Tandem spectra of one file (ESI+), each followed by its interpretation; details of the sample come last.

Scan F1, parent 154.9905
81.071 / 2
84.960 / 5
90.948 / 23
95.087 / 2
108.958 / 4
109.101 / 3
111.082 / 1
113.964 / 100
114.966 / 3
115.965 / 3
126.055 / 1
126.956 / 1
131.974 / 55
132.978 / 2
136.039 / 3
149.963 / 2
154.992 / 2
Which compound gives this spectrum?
Reads as inorganic or metal-containing ion. Estimated probability 0.80. Eluted at 1.5 min.

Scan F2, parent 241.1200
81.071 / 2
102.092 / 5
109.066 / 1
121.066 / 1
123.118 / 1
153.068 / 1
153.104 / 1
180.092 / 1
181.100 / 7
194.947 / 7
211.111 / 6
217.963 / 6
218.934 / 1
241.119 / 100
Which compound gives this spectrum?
Mass differences fit C2H4O2 to 181.100. Small ions: 123.118 C9H15+, 81.071 C6H9+. Eluted at 1.5 min.

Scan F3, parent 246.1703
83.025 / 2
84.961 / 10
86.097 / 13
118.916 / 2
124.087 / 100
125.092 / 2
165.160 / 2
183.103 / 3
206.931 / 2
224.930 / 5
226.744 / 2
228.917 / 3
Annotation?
Ion formula probably C12H24NO4+. The call may need more than this one scan. Eluted at 1.5 min.

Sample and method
Organism: Zea mays
MS platform: Q-Exactive
Preparation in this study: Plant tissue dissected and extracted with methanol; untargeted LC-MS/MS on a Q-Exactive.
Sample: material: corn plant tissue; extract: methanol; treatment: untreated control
Data set: Corn-Bacillus Interaction V
MassIVE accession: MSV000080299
